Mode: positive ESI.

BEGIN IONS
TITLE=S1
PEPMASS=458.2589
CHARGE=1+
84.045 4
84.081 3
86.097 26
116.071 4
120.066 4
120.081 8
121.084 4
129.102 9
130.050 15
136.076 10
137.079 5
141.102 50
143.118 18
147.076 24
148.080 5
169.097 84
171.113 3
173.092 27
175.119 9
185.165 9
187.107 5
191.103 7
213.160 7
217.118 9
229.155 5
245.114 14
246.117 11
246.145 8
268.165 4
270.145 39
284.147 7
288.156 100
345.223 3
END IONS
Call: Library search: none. No formula scored well. Fragments with one fitting formula: 173.092 C7H13N2O3+, 169.097 C8H13N2O2+, 147.076 C5H11N2O3+, 143.118 C7H15N2O+, 141.102 C7H13N2O+, 136.076 C8H10NO+, 130.050 C5H8NO3+, 86.097 C5H12N+. Often a marker: 86.097 (leucine or isoleucine immonium); isomers are possible. Retention 1.7 min.

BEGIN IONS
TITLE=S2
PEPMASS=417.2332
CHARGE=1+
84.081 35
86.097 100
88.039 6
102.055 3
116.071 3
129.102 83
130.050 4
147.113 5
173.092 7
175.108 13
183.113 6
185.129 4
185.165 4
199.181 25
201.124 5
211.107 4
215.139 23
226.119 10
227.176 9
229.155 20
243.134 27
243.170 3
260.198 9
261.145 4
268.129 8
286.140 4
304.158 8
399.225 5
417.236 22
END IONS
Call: Fragments: 243.134 C11H19N2O4+, 215.139 C10H19N2O3+, 199.181 C11H23N2O+, 129.102 C6H13N2O+, 86.097 C5H12N+, 84.081 C5H10N+. Likely formula C18H32N4O7 ([M+H]+, ion C18H33N4O7+). Retention 1.7 min.

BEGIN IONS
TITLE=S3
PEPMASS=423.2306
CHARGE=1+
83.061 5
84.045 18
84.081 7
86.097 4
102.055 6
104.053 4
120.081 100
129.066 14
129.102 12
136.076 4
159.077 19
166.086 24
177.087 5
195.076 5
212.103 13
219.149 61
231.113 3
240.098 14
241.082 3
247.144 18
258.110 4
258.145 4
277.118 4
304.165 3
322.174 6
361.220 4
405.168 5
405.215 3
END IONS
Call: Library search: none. No formula scored well. Fragments with one fitting formula: 159.077 C6H11N2O3+, 129.102 C6H13N2O+, 129.066 C5H9N2O2+, 120.081 C8H10N+, 102.055 C4H8NO2+, 84.081 C5H10N+, 84.045 C4H6NO+, 83.061 C4H7N2+. Often a marker: 120.081 (phenylalanine immonium), 84.045 (glutamate or glutamine fragment); isomers are possible. Retention 1.7 min.

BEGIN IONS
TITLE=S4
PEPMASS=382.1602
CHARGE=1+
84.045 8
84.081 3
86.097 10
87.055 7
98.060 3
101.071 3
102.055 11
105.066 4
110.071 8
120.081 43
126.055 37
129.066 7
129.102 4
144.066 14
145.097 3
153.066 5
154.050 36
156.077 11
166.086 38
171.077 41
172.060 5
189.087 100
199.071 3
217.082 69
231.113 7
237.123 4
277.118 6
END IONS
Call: [M+H]+ of C17H23N3O7; probably Ser-Glu-Phe, NC(CO)C(=O)NC(CCC(=O)O)C(=O)NC(Cc1ccccc1)C(=O)O or a near isomer. Retention 1.7 min.
Possible structures for C17H23N3O7 [M+H]+ (probability): Ser-Glu-Phe, NC(CO)C(=O)NC(CCC(=O)O)C(=O)NC(Cc1ccccc1)C(=O)O: 0.75 | other: 0.25

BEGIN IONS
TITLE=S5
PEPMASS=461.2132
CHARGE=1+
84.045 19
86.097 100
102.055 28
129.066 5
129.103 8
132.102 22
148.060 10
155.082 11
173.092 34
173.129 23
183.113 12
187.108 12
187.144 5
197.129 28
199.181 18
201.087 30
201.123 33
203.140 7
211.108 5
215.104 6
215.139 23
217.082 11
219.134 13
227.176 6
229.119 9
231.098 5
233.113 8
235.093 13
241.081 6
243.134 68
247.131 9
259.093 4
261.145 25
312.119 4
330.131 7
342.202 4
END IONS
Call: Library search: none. Tentative formulas, best first: C20H33N2O10+ (100% of fragment height); C21H29N6O6+ (100% of fragment height). If C20H33N2O10+: assigned ions: 243.134 C11H19N2O4+, 201.123 C9H17N2O3+, 201.087 C8H13N2O4+, 197.129 C10H17N2O2+, 173.092 C7H13N2O3+, 86.097 C5H12N+. Retention 1.7 min.

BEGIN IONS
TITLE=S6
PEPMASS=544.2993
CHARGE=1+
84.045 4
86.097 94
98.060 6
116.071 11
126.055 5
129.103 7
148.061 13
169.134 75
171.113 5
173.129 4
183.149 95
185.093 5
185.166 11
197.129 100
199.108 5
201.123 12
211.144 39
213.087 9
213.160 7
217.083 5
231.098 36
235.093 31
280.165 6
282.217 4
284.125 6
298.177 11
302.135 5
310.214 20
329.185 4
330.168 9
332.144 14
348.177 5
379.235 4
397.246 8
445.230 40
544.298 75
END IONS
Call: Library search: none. No formula scored well. Fragments with one fitting formula: 169.134 C9H17N2O+, 148.061 C5H10NO4+, 129.103 C6H13N2O+, 116.071 C5H10NO2+, 98.060 C5H8NO+, 86.097 C5H12N+. Often a marker: 86.097 (leucine or isoleucine immonium); isomers are possible. Retention 1.7 min.

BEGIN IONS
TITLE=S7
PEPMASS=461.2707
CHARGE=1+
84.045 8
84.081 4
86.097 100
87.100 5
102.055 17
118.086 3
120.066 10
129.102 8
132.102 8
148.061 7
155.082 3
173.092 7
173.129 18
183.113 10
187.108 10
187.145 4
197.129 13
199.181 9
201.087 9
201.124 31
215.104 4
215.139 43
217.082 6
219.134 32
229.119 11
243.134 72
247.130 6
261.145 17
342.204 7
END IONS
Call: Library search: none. No formula scored well. Fragments with one fitting formula: 173.092 C7H13N2O3+, 148.061 C5H10NO4+, 132.102 C6H14NO2+, 129.102 C6H13N2O+, 120.066 C4H10NO3+, 102.055 C4H8NO2+, 86.097 C5H12N+, 84.045 C4H6NO+. Often a marker: 86.097 (leucine or isoleucine immonium); isomers are possible. Retention 1.8 min.

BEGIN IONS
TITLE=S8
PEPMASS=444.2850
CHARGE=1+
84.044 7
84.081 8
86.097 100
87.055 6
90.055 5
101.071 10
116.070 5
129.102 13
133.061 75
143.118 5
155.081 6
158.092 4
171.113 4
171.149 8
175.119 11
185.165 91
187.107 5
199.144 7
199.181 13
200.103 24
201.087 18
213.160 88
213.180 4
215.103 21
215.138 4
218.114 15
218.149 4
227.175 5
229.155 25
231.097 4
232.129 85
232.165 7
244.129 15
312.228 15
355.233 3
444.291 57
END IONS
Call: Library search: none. Tentative formulas, best first: C25H38N3O4+ (97% of fragment height). Fragments with one fitting formula: 129.102 C6H13N2O+, 116.070 C5H10NO2+, 101.071 C4H9N2O+, 87.055 C3H7N2O+, 86.097 C5H12N+, 84.081 C5H10N+, 84.044 C4H6NO+. Often a marker: 86.097 (leucine or isoleucine immonium); isomers are possible. Retention 1.8 min.

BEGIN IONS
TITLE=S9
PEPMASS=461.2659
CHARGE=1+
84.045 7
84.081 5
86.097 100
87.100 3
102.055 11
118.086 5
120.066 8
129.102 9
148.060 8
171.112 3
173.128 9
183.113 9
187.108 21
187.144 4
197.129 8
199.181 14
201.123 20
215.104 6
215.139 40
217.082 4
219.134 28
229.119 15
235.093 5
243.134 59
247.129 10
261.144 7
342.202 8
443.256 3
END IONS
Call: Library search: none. Tentative formulas, best first: C25H37N2O6+ (97% of fragment height). The first would be C25H36N2O6 as [M+H]+. Fragments with one fitting formula: 120.066 C4H10NO3+, 102.055 C4H8NO2+, 86.097 C5H12N+, 84.081 C5H10N+, 84.045 C4H6NO+. Often a marker: 86.097 (leucine or isoleucine immonium); isomers are possible. Retention 1.8 min.

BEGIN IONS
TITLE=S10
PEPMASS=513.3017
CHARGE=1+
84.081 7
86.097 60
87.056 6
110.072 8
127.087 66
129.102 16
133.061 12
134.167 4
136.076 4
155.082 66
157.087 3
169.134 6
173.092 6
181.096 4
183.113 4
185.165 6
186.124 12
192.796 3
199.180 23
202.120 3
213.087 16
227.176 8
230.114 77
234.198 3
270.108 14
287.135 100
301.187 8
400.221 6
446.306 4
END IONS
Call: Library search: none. No formula scored well. Fragments with one fitting formula: 173.092 C7H13N2O3+, 169.134 C9H17N2O+, 155.082 C7H11N2O2+, 127.087 C6H11N2O+, 110.072 C5H8N3+, 87.056 C3H7N2O+, 86.097 C5H12N+, 84.081 C5H10N+. Often a marker: 86.097 (leucine or isoleucine immonium); isomers are possible. Retention 1.8 min.

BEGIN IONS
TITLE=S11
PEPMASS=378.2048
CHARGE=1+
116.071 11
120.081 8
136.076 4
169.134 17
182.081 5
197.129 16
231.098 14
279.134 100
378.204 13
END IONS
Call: Tentatively Val-Pro-Tyr, CC(C)C(N)C(=O)N1CCCC1C(=O)NC(Cc1ccc(O)cc1)C(=O)O or a related isomer (C19H27N3O5, [M+H]+). Likely class: Carboxylic acids and derivatives. Retention 1.8 min.
Possible structures for C19H27N3O5 [M+H]+ (probability): Val-Pro-Tyr, CC(C)C(N)C(=O)N1CCCC1C(=O)NC(Cc1ccc(O)cc1)C(=O)O: 0.67 | other: 0.33

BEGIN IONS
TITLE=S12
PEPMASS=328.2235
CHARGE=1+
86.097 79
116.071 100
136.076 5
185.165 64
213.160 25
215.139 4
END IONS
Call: Main product ions: 213.160 C11H21N2O2+, 185.165 C10H21N2O+, 116.071 C5H10NO2+, 86.097 C5H12N+. Tentatively Leu-Val-Pro, CC(C)CC(N)C(=O)NC(C(=O)N1CCCC1C(=O)O)C(C)C or a related isomer (C16H29N3O4, [M+H]+). Likely class: Carboxylic acids and derivatives. Retention 1.8 min.
Possible structures for C16H29N3O4 [M+H]+ (probability): Ile-Val-Pro, CCC(C)C(N)C(=O)NC(C(=O)N1CCCC1C(=O)O)C(C)C: 0.10 | Val-Ile-Pro, CCC(C)C(NC(=O)C(N)C(C)C)C(=O)N1CCCC1C(=O)O: 0.08 | Leu-Val-Pro, CC(C)CC(N)C(=O)NC(C(=O)N1CCCC1C(=O)O)C(C)C: 0.06 | Val-Leu-Pro, CC(C)CC(NC(=O)C(N)C(C)C)C(=O)N1CCCC1C(=O)O: 0.04 | other: 0.72

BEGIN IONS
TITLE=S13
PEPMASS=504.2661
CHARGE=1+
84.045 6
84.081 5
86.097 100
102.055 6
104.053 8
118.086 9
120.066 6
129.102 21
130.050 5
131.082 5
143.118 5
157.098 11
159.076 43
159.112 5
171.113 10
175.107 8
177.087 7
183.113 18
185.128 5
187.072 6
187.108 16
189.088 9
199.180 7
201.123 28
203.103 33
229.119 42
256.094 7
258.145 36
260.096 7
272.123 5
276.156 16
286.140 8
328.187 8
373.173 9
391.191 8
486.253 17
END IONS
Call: Likely formula C21H37N5O9 ([M+H]+, ion C21H38N5O9+). This scan alone may not settle the call. Retention 1.8 min.

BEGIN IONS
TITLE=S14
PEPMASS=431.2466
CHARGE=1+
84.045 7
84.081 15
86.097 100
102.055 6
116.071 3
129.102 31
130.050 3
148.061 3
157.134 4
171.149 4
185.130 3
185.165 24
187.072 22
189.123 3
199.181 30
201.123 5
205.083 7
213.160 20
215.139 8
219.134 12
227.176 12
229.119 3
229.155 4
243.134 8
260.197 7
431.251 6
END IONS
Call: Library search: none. No formula scored well. Fragments with one fitting formula: 129.102 C6H13N2O+, 102.055 C4H8NO2+, 86.097 C5H12N+, 84.081 C5H10N+, 84.045 C4H6NO+. Often a marker: 86.097 (leucine or isoleucine immonium), 84.081 (lysine or pipecolate immonium); isomers are possible. Retention 1.8 min.

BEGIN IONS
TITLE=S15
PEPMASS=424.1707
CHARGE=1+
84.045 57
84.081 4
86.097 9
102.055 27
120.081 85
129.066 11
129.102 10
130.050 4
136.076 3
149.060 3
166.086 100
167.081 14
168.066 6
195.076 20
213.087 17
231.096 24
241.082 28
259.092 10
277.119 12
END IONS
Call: Fragments: 166.086 C9H12NO2+, 120.081 C8H10N+. Tentatively Glu-Glu-Phe, NC(CCC(=O)O)C(=O)NC(CCC(=O)O)C(=O)NC(Cc1ccccc1)C(=O)O or a related isomer (C19H25N3O8, [M+H]+). Likely class: Polypeptides. Retention 1.8 min.
Possible structures for C19H25N3O8 [M+H]+ (probability): Glu-Glu-Phe, NC(CCC(=O)O)C(=O)NC(CCC(=O)O)C(=O)NC(Cc1ccccc1)C(=O)O: 0.68 | other: 0.32

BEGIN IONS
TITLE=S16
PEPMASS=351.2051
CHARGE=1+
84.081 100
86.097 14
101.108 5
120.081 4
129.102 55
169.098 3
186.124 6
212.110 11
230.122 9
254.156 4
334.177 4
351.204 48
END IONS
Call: [M+H]+ of C17H26N4O4; probably Lys-Gly-Phe, NCCCCC(N)C(=O)NCC(=O)NC(Cc1ccccc1)C(=O)O or a near isomer. Likely class: Polypeptides. Retention 1.8 min.
Possible structures for C17H26N4O4 [M+H]+ (probability): Lys-Gly-Phe, NCCCCC(N)C(=O)NCC(=O)NC(Cc1ccccc1)C(=O)O: 0.74 | other: 0.26

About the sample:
Species: Bacillus subtilis
MS platform: Q Exactive
Study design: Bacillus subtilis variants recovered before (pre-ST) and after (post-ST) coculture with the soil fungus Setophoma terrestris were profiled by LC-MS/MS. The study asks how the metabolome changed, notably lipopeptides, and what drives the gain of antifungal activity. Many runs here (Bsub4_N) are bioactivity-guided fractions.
Dataset: Bacillus-Fungus interaction IV
